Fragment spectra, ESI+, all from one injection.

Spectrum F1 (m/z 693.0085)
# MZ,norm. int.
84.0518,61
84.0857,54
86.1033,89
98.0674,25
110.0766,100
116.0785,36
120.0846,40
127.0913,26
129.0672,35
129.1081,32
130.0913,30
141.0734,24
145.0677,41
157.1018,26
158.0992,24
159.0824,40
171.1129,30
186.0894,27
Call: No confident formula. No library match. It comes off at 2.3 min.

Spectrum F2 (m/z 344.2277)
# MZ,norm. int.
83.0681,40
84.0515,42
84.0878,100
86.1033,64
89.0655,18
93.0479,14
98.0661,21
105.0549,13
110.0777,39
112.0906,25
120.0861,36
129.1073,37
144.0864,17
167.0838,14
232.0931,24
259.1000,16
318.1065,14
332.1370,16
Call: No confident formula. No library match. It comes off at 2.3 min.

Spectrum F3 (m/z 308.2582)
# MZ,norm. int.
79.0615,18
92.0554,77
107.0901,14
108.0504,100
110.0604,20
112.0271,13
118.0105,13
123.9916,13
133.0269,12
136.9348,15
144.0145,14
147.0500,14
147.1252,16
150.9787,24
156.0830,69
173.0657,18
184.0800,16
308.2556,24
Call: Best ion formula, uncertain: C19H34NO2+. Some main peaks are unassigned, so the spectrum may be mixed. It comes off at 2.7 min.

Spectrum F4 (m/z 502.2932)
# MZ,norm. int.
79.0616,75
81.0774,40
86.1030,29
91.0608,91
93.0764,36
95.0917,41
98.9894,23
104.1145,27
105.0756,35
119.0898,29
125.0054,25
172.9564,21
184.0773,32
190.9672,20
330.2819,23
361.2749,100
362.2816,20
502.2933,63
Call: Best ion formula, uncertain: C23H46NNaO7P+. This ion alone may not settle the call. It comes off at 2.9 min.

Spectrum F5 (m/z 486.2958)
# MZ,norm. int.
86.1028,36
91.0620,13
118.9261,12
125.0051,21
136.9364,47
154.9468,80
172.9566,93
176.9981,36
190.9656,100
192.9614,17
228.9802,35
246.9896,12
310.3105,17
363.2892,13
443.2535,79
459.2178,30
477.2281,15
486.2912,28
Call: Best ion formula, uncertain: C23H46NNaO6P+. Some main peaks are unassigned, so the spectrum may be mixed. It comes off at 3.1 min.

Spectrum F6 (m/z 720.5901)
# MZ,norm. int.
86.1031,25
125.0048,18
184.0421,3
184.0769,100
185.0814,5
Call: No confident formula. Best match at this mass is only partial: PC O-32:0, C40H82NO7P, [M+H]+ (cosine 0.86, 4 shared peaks). It comes off at 3.4 min.

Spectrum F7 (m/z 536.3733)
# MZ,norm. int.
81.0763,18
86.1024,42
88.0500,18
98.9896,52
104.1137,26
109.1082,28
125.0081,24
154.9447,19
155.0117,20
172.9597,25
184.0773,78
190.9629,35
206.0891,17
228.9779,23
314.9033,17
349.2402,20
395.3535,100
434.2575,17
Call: Best ion formula, uncertain: C27H55NO7P+. Some main peaks are unassigned, so the spectrum may be mixed. It comes off at 3.6 min.

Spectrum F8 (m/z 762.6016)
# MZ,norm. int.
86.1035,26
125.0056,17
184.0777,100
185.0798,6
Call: No confident formula. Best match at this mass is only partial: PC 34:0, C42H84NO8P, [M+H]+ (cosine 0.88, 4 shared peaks). It comes off at 5.2 min.

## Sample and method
Source: Mus musculus
Acquired on: impact
Extract: organic (dichloromethane:methanol 3:1)
Time: 8 weeks post-infection
Treatment: Leishmania major infection
Material: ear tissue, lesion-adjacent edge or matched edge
Project: Leishmania major ear infection Apr 2017
